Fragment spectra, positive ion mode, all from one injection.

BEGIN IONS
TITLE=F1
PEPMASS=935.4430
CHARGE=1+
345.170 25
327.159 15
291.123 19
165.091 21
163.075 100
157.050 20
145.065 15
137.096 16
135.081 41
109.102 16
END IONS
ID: Best ion formula, uncertain: C44H71O21+. A better scan would help confirm this. Estimated probability 0.62. Observed at 5.2 min.

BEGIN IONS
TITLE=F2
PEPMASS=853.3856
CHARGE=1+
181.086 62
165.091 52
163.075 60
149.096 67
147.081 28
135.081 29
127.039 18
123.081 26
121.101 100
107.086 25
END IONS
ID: Fragments with one fitting formula: 127.039 C6H7O3+, 123.081 C8H11O+, 107.086 C8H11+. Observed at 5.6 min.

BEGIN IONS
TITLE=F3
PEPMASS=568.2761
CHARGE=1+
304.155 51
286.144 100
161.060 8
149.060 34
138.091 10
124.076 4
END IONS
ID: Candidate ion formulas, none certain: C28H42NO11+, score 0.77. Top candidate: [M+NH4]+ of C28H38O11. Assuming C28H42NO11+: fragment formulas: 304.155 C17H22NO4+, 286.144 C17H20NO3+, 161.060 C10H9O2+, 149.060 C9H9O2+. Observed at 5.6 min.

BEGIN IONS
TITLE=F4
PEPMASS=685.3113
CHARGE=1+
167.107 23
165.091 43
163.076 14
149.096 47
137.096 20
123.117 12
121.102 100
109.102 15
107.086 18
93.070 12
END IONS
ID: Candidate ion formulas, none certain: C26H53O20+, score 0.25. Fragments with one fitting formula: 137.096 C9H13O+, 123.117 C9H15+, 109.102 C8H13+, 107.086 C8H11+, 93.070 C7H9+. Observed at 5.7 min.

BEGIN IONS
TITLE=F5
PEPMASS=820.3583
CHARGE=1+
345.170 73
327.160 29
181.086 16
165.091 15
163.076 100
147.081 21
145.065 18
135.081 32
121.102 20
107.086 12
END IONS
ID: Fragments with one fitting formula: 107.086 C8H11+. Observed at 6.0 min.

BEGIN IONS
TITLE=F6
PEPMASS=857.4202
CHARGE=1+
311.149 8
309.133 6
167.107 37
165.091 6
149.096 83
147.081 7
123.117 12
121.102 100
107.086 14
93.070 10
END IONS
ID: Fragment formulas: 123.117 C9H15+, 107.086 C8H11+, 93.070 C7H9+. Best ion formula, uncertain: C40H73O13S3+. Estimated probability 0.55. Observed at 5.6 min.

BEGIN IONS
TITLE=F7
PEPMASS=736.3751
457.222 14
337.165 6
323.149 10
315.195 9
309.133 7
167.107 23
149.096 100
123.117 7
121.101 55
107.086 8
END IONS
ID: Fragments: 337.165 C18H25O6+, 323.149 C17H23O6+, 315.195 C20H27O3+, 309.133 C16H21O6+, 123.117 C9H15+, 107.086 C8H11+. Best ion formula, uncertain: C34H58NO16+. Estimated probability 0.56. Observed at 5.8 min.

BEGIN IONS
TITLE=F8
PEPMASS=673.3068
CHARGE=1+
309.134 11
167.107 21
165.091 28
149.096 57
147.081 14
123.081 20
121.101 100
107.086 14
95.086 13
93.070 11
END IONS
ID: Fragments: 309.134 C16H21O6+, 123.081 C8H11O+, 107.086 C8H11+, 95.086 C7H11+, 93.070 C7H9+. C32H49O15+; most likely C32H48O15 as [M+H]+. No structure assigned. Estimated probability 0.85. Observed at 5.6 min.

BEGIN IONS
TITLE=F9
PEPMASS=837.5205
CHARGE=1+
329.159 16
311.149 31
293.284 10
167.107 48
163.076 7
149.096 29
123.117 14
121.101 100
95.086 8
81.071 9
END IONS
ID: Fragments with one fitting formula: 123.117 C9H15+, 95.086 C7H11+, 81.071 C6H9+. Observed at 5.9 min.

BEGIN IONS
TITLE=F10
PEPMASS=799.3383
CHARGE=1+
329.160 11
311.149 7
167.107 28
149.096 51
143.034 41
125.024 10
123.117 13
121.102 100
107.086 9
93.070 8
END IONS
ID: Fragments with one fitting formula: 125.024 C6H5O3+, 123.117 C9H15+, 107.086 C8H11+, 93.070 C7H9+. Observed at 5.3 min.

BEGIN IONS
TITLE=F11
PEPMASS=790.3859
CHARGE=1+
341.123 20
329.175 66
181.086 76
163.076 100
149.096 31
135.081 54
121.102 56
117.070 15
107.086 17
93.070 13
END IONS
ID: Fragment formulas: 341.123 C16H21O8+, 329.175 C20H25O4+, 181.086 C10H13O3+. Best ion formula, uncertain: C37H60NO17+. Estimated probability 0.53. Observed at 5.6 min.

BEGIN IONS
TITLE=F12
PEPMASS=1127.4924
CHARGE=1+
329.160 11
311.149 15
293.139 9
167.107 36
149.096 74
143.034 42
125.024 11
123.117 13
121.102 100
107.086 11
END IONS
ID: Best ion formula, uncertain: C52H80NaO25+. This ion alone may not settle the call. Estimated probability 0.83. Observed at 5.7 min.

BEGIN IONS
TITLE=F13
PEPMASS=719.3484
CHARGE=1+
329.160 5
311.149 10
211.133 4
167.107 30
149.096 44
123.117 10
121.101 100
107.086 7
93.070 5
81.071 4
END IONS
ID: Candidate ion formulas, none certain: C34H55O16+, score 0.80. Top candidate: [M+H]+ of C34H54O16. Assuming C34H55O16+: peaks explained: 311.149 C16H23O6+, 123.117 C9H15+, 107.086 C8H11+. Observed at 5.3 min.

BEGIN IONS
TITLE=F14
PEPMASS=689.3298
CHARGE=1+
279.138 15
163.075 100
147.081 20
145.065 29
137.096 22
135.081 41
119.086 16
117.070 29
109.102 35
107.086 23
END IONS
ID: Peaks explained: 145.065 C10H9O+, 137.096 C9H13O+, 119.086 C9H11+, 117.070 C9H9+, 109.102 C8H13+, 107.086 C8H11+. Best ion formula, uncertain: C40H49O10+. Estimated probability 0.52. Observed at 5.2 min.

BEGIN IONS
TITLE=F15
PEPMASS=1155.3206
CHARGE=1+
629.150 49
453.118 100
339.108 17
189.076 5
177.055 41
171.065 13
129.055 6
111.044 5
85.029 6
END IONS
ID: Fragments with one fitting formula: 129.055 C6H9O3+, 85.029 C4H5O2+. Observed at 5.4 min.

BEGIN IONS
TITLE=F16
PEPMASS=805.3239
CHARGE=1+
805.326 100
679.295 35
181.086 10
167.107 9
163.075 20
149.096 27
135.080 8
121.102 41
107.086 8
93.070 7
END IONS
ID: Fragments with one fitting formula: 107.086 C8H11+, 93.070 C7H9+. Observed at 5.7 min.

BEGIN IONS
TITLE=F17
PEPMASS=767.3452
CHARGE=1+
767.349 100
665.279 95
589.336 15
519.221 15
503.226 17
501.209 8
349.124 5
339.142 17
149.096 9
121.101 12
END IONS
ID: Main product ions: 501.209 C25H34NaO9+, 339.142 C15H24NaO7+. Best ion formula, uncertain: C36H56NaO16+. Estimated probability 0.64. Observed at 5.7 min.

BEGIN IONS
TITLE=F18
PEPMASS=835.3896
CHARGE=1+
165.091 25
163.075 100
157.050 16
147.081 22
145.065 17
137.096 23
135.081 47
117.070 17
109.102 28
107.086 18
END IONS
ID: Fragments with one fitting formula: 137.096 C9H13O+, 117.070 C9H9+, 109.102 C8H13+, 107.086 C8H11+. Observed at 5.2 min.

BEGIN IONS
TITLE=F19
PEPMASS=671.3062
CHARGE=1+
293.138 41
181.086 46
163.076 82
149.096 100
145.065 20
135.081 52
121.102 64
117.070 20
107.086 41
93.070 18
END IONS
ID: Fragment formulas: 293.138 C16H21O5+, 181.086 C10H13O3+. Best ion formula, uncertain: C36H47O12+. Estimated probability 0.84. Observed at 5.8 min.

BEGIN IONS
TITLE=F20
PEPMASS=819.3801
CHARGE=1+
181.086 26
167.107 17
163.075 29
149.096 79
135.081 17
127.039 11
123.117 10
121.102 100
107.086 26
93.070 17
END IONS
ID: Best ion formula, uncertain: C40H60NaO16+. This ion alone may not settle the call. Estimated probability 0.53. Observed at 5.4 min.

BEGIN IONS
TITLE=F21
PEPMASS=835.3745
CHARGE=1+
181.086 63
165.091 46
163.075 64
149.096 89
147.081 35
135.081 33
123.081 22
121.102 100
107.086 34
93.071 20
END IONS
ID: Fragments with one fitting formula: 123.081 C8H11O+, 107.086 C8H11+, 93.071 C7H9+. Observed at 5.6 min.

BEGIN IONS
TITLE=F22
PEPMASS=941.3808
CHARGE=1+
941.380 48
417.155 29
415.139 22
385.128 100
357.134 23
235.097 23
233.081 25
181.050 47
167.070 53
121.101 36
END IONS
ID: No confident match or formula. Observed at 5.6 min.

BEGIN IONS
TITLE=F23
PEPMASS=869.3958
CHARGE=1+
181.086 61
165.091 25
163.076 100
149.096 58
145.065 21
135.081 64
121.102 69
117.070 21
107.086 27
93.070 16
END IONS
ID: Fragments: 181.086 C10H13O3+, 117.070 C9H9+, 107.086 C8H11+. Best ion formula, uncertain: C46H61O16+. Estimated probability 0.56. Observed at 5.8 min.

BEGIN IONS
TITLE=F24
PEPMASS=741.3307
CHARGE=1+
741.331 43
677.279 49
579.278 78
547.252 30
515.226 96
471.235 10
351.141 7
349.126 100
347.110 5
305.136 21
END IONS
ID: Candidate ion formulas, none certain: C34H54NaO16+, score 0.29. Mass differences fit C6H10O5 to 579.278. Observed at 5.8 min.

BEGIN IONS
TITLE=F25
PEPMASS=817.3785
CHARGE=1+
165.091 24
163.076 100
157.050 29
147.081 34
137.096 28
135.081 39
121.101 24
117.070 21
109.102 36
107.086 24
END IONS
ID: Fragments with one fitting formula: 137.096 C9H13O+, 117.070 C9H9+, 109.102 C8H13+, 107.086 C8H11+. Observed at 5.2 min.

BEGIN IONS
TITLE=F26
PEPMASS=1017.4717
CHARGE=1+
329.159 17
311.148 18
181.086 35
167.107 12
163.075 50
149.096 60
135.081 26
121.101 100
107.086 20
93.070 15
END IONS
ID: Fragments with one fitting formula: 107.086 C8H11+, 93.070 C7H9+. Observed at 5.8 min.

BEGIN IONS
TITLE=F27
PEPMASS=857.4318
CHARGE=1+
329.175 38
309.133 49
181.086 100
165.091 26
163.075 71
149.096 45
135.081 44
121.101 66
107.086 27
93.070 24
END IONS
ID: Fragments with one fitting formula: 107.086 C8H11+, 93.070 C7H9+. Observed at 5.2 min.

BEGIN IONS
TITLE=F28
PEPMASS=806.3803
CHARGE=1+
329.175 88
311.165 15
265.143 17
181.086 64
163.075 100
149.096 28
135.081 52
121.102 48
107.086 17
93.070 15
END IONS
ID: Assigned ions: 329.175 C20H25O4+, 265.143 C15H21O4+, 181.086 C10H13O3+, 107.086 C8H11+. Best ion formula, uncertain: C37H60NO18+. Estimated probability 0.56. Observed at 5.5 min.

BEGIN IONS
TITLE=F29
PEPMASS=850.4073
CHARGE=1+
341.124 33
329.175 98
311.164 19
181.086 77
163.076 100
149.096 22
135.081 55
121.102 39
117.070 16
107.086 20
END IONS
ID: Fragments with one fitting formula: 117.070 C9H9+, 107.086 C8H11+. Observed at 5.9 min.

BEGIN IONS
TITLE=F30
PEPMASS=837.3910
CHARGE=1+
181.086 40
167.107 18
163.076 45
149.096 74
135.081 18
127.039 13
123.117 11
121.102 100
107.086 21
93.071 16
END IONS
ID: Fragments with one fitting formula: 127.039 C6H7O3+, 123.117 C9H15+, 107.086 C8H11+, 93.071 C7H9+. Observed at 5.4 min.

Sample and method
Source: Penstemon hirsutus
Instrument: Orbitrap Fusion
Setting: botanical garden, adult live plants
Material: leaf
Study: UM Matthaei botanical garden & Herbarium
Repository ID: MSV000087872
